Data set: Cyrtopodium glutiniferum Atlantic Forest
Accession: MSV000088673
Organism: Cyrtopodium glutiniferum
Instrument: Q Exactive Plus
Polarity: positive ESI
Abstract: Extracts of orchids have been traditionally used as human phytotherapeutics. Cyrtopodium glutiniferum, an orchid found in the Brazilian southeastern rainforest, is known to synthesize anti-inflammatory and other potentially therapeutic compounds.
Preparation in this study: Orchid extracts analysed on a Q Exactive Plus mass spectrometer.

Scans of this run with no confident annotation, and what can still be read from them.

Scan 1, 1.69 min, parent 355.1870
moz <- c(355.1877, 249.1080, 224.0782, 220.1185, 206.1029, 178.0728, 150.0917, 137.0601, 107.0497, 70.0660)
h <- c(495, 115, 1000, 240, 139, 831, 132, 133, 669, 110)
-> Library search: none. Formula: undetermined. Small ions: 150.0917 C9H12NO+, 107.0497 C7H7O+, 70.0660 C4H8N+.

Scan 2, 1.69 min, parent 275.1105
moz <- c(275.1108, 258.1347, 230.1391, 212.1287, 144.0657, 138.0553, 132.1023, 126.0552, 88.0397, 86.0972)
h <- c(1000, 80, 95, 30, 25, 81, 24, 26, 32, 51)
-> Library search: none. Formula: undetermined. Small ions: 138.0553 C7H8NO2+, 132.1023 C6H14NO2+, 126.0552 C6H8NO2+, 88.0397 C3H6NO2+, 86.0972 C5H12N+. Commonly read as 86.0972 (leucine or isoleucine immonium), though other structures fit.

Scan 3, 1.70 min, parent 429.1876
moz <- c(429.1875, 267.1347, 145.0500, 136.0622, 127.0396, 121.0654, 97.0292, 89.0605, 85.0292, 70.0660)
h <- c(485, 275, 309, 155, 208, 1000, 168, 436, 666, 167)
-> C19H29N2O9+; most likely C19H28N2O9 as [M+H]+. No structure assigned. A better scan would help confirm this. (p = 0.91).
Peak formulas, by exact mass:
  70.0660 C4H8N+
  85.0292 C4H5O2+
  89.0605 C4H9O2+
  97.0292 C5H5O2+
  121.0654 C8H9O+
  127.0396 C6H7O3+
  145.0500 C6H9O4+
  267.1347 C13H19N2O4+ (loss of C6H10O5)
  429.1875 C19H29N2O9+ (precursor)

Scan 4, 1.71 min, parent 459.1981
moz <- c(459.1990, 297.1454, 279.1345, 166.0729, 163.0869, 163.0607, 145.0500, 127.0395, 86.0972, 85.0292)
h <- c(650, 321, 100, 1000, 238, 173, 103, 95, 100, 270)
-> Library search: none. Formula: undetermined. Mass differences fit C6H10O5 to 297.1454, C6H12O6 to 279.1345. Small ions: 166.0729 C6H8N5O+, 163.0607 C6H11O5+, 145.0500 C6H9O4+, 127.0395 C6H7O3+, 86.0972 C5H12N+, 85.0292 C4H5O2+. Commonly read as 163.0607 (hexose oxonium), though other structures fit.

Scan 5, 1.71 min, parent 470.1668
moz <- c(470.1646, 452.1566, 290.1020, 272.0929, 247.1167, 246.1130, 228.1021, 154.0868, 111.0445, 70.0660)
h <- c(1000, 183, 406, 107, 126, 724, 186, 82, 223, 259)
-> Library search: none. Formula: undetermined. Mass differences fit H2O to 452.1566. Small ions: 154.0868 C8H12NO2+, 111.0445 C6H7O2+.

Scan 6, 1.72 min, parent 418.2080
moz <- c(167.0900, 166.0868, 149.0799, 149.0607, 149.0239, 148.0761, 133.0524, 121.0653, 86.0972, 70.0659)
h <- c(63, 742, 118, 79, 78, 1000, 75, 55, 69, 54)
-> Ion formula probably C19H32NO9+. (p = 0.81).
Peak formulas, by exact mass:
  70.0659 C4H8N+
  86.0972 C5H12N+
  121.0653 C8H9O+
  148.0761 C9H10NO+
  149.0239 C8H5O3+
  149.0607 C9H9O2+
  166.0868 C9H12NO2+

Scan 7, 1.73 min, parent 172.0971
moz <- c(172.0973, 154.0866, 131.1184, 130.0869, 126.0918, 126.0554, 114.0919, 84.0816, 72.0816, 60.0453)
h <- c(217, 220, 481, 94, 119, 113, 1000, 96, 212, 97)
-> C8H14NO3+; most likely C8H13NO3 as [M+H]+. No structure assigned. (p = 0.82).
Peak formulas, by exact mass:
  60.0453 C2H6NO+ (loss of C6H8O2)
  72.0816 C4H10N+ (loss of C4H4O3)
  84.0816 C5H10N+ (loss of C3H4O3)
  114.0919 C6H12NO+ (loss of C2H2O2)
  126.0554 C6H8NO2+ (loss of C2H6O)
  126.0918 C7H12NO+ (loss of CH2O2)
  130.0869 C6H12NO2+ (loss of C2H2O)
  154.0866 C8H12NO2+ (loss of H2O)
  172.0973 C8H14NO3+ (precursor)

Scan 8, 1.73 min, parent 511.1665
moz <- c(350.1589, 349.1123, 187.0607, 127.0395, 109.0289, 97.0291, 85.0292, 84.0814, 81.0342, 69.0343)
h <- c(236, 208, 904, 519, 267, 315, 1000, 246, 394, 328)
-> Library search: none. Formula: undetermined. Mass differences fit C12H20O10 to 187.0607. Small ions: 127.0395 C6H7O3+, 109.0289 C6H5O2+, 97.0291 C5H5O2+, 85.0292 C4H5O2+, 84.0814 C5H10N+, 81.0342 C5H5O+. Commonly read as 84.0814 (lysine or pipecolate immonium), though other structures fit.

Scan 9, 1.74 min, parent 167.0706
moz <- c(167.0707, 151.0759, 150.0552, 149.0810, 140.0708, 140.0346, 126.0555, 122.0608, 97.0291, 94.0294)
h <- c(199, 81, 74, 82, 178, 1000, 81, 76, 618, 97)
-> C9H11O3+; most likely C9H10O3 as [M+H]+. No structure assigned. Some main peaks are unassigned, so the spectrum may be mixed.

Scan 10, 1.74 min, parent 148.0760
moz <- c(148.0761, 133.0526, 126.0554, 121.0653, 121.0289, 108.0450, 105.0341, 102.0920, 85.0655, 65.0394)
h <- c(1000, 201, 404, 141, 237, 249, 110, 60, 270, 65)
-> Ion formula C9H10NO+; adduct and structure open.

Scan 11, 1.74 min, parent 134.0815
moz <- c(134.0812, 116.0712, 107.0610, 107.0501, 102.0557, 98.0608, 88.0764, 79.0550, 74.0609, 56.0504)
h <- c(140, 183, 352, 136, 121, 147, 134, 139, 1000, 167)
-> C5H12NO3+; most likely C5H11NO3 as [M+H]+. No structure assigned. (p = 0.85).
Peak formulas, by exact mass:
  56.0504 C3H6N+ (loss of C2H6O3)
  74.0609 C3H8NO+ (loss of C2H4O2)
  88.0764 C4H10NO+ (loss of CH2O2)
  98.0608 C5H8NO+ (loss of 2 H2O)
  102.0557 C4H8NO2+ (loss of CH4O)
  116.0712 C5H10NO2+ (loss of H2O)
  134.0812 C5H12NO3+ (precursor)

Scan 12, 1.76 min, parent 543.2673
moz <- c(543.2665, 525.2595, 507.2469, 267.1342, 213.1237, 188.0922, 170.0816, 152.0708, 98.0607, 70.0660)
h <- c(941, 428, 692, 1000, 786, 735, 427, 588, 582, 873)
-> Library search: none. Formula: undetermined. Mass differences fit H2O to 525.2595, 2 H2O to 507.2469. Small ions: 170.0816 C8H12NO3+, 98.0607 C5H8NO+, 70.0660 C4H8N+. Commonly read as 70.0660 (proline immonium), though other structures fit.

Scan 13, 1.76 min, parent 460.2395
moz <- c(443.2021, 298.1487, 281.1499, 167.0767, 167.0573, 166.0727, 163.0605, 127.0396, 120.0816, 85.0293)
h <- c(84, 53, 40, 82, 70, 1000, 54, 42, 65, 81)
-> Ion formula probably C18H38NO12+. Another ion of the same compound would help confirm this. (p = 0.89).
Peak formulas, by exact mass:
  85.0293 C4H5O2+
  120.0816 C8H10N+
  127.0396 C6H7O3+
  163.0605 C6H11O5+
  166.0727 C5H12NO5+

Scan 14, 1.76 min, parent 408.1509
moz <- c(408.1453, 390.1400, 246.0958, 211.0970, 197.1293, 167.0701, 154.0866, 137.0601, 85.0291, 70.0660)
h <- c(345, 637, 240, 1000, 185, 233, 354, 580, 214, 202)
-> Ion formula probably C16H26NO11+. Another ion of the same compound would help confirm this. (p = 0.85).
Peak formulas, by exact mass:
  85.0291 C4H5O2+
  137.0601 C8H9O2+
  154.0866 C8H12NO2+
  167.0701 C9H11O3+
  211.0970 C11H15O4+ (loss of C5H11NO7)

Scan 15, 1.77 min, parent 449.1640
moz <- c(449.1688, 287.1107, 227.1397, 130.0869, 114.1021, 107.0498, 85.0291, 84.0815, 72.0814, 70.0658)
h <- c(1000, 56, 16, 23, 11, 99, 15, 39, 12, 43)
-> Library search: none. Formula: undetermined. Mass differences fit C6H10O5 to 287.1107. Small ions: 130.0869 C6H12NO2+, 107.0498 C7H7O+, 85.0291 C4H5O2+, 84.0815 C5H10N+, 72.0814 C4H10N+, 70.0658 C4H8N+. Commonly read as 84.0815 (lysine or pipecolate immonium), 70.0658 (proline immonium), though other structures fit.

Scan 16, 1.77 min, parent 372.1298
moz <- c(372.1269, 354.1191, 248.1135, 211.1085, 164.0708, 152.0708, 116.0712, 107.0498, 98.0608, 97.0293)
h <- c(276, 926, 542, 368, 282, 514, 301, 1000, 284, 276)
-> C16H22NO9+; most likely C16H21NO9 as [M+H]+. No structure assigned. (p = 0.84).
Peak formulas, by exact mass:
  97.0293 C5H5O2+
  98.0608 C5H8NO+
  107.0498 C7H7O+
  116.0712 C5H10NO2+
  152.0708 C8H10NO2+
  164.0708 C9H10NO2+
  248.1135 C10H18NO6+ (loss of C6H4O3)
  354.1191 C16H20NO8+ (loss of H2O)
  372.1269 C16H22NO9+ (precursor)

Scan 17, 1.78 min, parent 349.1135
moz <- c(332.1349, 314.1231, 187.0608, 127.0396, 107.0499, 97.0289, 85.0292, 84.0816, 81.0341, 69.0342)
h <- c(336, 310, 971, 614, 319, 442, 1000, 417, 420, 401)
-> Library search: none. Formula: undetermined. Mass differences fit C6H10O5 to 187.0608. Small ions: 127.0396 C6H7O3+, 107.0499 C7H7O+, 97.0289 C5H5O2+, 85.0292 C4H5O2+, 84.0816 C5H10N+, 81.0341 C5H5O+, 69.0342 C4H5O+. Commonly read as 84.0816 (lysine or pipecolate immonium), though other structures fit.

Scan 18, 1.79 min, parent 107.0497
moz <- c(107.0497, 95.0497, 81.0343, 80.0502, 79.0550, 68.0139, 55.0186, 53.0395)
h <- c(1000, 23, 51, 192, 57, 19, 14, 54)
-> Ion formula C7H7O+; adduct and structure open.

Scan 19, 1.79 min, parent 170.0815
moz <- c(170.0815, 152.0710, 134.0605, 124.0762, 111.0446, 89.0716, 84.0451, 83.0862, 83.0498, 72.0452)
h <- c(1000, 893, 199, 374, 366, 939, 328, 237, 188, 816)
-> Ion formula C8H12NO3+; adduct and structure open. (p = 0.98).
Peak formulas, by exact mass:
  72.0452 C3H6NO+ (loss of C5H6O2)
  83.0498 C5H7O+ (loss of C3H5NO2)
  83.0862 C6H11+ (loss of C2HNO3)
  84.0451 C4H6NO+ (loss of C4H6O2)
  111.0446 C6H7O2+ (loss of C2H5NO)
  124.0762 C7H10NO+ (loss of CH2O2)
  134.0605 C8H8NO+ (loss of 2 H2O)
  152.0710 C8H10NO2+ (loss of H2O)
  170.0815 C8H12NO3+ (precursor)

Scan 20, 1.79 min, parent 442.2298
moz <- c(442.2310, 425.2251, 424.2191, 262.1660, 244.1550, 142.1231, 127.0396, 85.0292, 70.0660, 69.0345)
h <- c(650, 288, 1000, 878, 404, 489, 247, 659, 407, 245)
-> C18H36NO11+; most likely C18H35NO11 as [M+H]+. No structure assigned. (p = 0.87).
Peak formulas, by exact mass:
  69.0345 C4H5O+
  70.0660 C4H8N+
  85.0292 C4H5O2+
  127.0396 C6H7O3+
  142.1231 C8H16NO+
  244.1550 C12H22NO4+ (loss of C6H14O7)
  262.1660 C12H24NO5+ (loss of C6H12O6)
  424.2191 C18H34NO10+ (loss of H2O)
  442.2310 C18H36NO11+ (precursor)

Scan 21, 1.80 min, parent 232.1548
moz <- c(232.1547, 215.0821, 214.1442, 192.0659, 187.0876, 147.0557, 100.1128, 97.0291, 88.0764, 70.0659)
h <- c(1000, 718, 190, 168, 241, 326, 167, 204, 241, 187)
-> Ion formula probably C11H22NO4+.

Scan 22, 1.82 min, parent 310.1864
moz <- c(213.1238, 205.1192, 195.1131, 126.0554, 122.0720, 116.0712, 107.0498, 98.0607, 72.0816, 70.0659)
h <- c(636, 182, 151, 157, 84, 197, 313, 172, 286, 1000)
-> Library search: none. Formula: undetermined. Small ions: 122.0720 C6H8N3+, 116.0712 C5H10NO2+, 107.0498 C7H7O+, 98.0607 C5H8NO+, 72.0816 C4H10N+, 70.0659 C4H8N+. Commonly read as 70.0659 (proline immonium), though other structures fit.

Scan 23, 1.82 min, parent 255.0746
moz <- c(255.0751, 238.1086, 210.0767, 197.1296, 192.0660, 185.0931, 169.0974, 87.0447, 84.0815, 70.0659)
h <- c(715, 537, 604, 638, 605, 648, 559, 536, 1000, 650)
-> Ion formula probably C12H12N2NaO3+. Another ion of the same compound would help confirm this. (p = 0.80).
Peak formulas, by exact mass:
  70.0659 C4H8N+ (loss of C8H4NNaO3)
  87.0447 C4H7O2+ (loss of C8H5N2NaO)
  192.0660 C10H10NO3+ (loss of C2H2NNa)
  210.0767 C11H11N2NaO+•
  255.0751 C12H12N2NaO3+ (precursor)

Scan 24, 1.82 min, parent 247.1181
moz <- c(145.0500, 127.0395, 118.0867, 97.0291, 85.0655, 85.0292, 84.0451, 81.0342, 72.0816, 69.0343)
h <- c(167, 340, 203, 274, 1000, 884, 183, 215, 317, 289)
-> Ion formula probably C11H19O6+. (p = 0.79).
Peak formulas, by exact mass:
  69.0343 C4H5O+ (loss of C7H14O5)
  81.0342 C5H5O+ (loss of C6H14O5)
  85.0292 C4H5O2+ (loss of C7H14O4)
  85.0655 C5H9O+ (loss of C6H10O5)
  97.0291 C5H5O2+ (loss of C6H14O4)
  127.0395 C6H7O3+ (loss of C5H12O3)
  145.0500 C6H9O4+ (loss of C5H10O2)

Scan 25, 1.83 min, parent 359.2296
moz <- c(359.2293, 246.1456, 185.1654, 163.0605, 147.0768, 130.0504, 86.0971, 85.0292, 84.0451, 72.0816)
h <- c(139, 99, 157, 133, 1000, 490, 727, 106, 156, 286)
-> C16H31N4O5+; most likely C16H30N4O5 as [M+H]+. No structure assigned. (p = 0.97).
Chance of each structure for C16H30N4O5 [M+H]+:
  Val-Leu-Gln, CC(C)CC(NC(=O)C(N)C(C)C)C(=O)NC(CCC(N)=O)C(=O)O: 0.21
  Val-Ile-Gln, CCC(C)C(NC(=O)C(N)C(C)C)C(=O)NC(CCC(N)=O)C(=O)O: 0.12
  not listed: 0.67
Peak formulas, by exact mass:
  72.0816 C4H10N+
  84.0451 C4H6NO+
  85.0292 C4H5O2+
  86.0971 C5H12N+
  130.0504 C5H8NO3+
  147.0768 C5H11N2O3+
  163.0605 C6H11O5+ (loss of C10H20N4)
  185.1654 C10H21N2O+ (loss of C6H10N2O4)
  246.1456 C10H20N3O4+ (loss of C6H11NO)
  359.2293 C16H31N4O5+ (precursor)

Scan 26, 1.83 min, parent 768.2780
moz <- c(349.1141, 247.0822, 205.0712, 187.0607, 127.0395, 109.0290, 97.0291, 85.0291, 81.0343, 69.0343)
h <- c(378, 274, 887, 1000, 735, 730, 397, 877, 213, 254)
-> Tentatively CC(=O)OCC1OC(O)C(O)C(OC2OC(CO)C(O)C(OC3OC(CO)C(O)C(OC(C)=O)C3OC3OC(CO)C(O)C(O)C3O)C2O)C1O or a related isomer (C28H46O23, [M+NH4]+). (p = 0.51).
Peak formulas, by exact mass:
  69.0343 C4H5O+
  81.0343 C5H5O+
  85.0291 C4H5O2+
  97.0291 C5H5O2+
  109.0290 C6H5O2+
  127.0395 C6H7O3+
  187.0607 C8H11O5+
  205.0712 C8H13O6+
  247.0822 C10H15O7+
  349.1141 C14H21O10+

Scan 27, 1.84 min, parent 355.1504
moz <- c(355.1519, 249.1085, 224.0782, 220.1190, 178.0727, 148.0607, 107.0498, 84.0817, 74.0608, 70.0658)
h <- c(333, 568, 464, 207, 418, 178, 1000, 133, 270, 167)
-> C16H23N2O7+; most likely C16H22N2O7 as [M+H]+. No structure assigned. (p = 0.77).
Peak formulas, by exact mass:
  70.0658 C4H8N+
  74.0608 C3H8NO+
  84.0817 C5H10N+
  107.0498 C7H7O+
  148.0607 C5H10NO4+
  178.0727 C6H12NO5+ (loss of C10H11NO2)
  220.1190 C9H18NO5+ (loss of C7H5NO2)
  224.0782 C7H14NO7+ (loss of C9H9N)
  249.1085 C9H17N2O6+ (loss of C7H6O)
  355.1519 C16H23N2O7+ (precursor)

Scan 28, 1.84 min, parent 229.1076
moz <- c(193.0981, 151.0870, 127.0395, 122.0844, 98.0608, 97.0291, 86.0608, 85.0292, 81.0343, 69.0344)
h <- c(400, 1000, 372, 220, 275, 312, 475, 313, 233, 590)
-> Ion formula probably C11H17O5+. Another ion of the same compound would help confirm this.

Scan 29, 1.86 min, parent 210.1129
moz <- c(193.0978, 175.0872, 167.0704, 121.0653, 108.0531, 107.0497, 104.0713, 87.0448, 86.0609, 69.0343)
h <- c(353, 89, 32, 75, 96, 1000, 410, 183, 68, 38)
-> C11H16NO3+; most likely C11H15NO3 as [M+H]+. No structure assigned. (p = 0.88).
Peak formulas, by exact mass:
  86.0609 C4H8NO+ (loss of C7H8O2)
  87.0448 C4H7O2+ (loss of C7H9NO)
  104.0713 C4H10NO2+ (loss of C7H6O)
  107.0497 C7H7O+ (loss of C4H9NO2)
  121.0653 C8H9O+ (loss of C3H7NO2)

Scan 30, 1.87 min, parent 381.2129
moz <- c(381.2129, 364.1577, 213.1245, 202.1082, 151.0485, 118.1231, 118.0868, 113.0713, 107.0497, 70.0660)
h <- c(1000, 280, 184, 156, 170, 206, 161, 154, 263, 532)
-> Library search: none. Formula: undetermined. Small ions: 118.1231 C6H16NO+, 118.0868 C5H12NO2+, 113.0713 C5H9N2O+, 107.0497 C7H7O+.

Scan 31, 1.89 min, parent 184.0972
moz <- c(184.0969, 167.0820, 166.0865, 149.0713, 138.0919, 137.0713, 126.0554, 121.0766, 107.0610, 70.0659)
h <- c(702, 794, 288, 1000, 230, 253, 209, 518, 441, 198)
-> Ion formula C9H14NO3+; adduct and structure open. Another ion of the same compound would help confirm this. Some main peaks are unassigned, so the spectrum may be mixed.

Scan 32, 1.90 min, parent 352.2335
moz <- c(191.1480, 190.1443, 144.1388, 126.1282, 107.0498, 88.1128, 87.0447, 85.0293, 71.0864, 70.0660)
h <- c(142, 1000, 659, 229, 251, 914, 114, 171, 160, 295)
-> C16H34NO7+; most likely C16H33NO7 as [M+H]+. No structure assigned. (p = 0.75).
Peak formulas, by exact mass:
  70.0660 C4H8N+
  71.0864 C5H11+
  85.0293 C4H5O2+
  87.0447 C4H7O2+
  88.1128 C5H14N+
  107.0498 C7H7O+
  126.1282 C8H16N+
  144.1388 C8H18NO+
  190.1443 C9H20NO3+ (loss of C7H14O4)

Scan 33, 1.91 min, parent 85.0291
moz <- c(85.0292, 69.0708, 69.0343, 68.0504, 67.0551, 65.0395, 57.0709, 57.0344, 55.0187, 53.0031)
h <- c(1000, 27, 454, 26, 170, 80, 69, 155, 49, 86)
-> Ion formula probably C4H5O2+.

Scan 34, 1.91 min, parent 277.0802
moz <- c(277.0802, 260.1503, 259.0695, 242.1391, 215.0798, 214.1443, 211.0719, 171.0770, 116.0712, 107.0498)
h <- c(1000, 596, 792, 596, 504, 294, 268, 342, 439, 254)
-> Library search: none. Formula: undetermined. Mass differences fit H2O to 259.0695. Small ions: 171.0770 C7H11N2O3+, 116.0712 C5H10NO2+, 107.0498 C7H7O+.
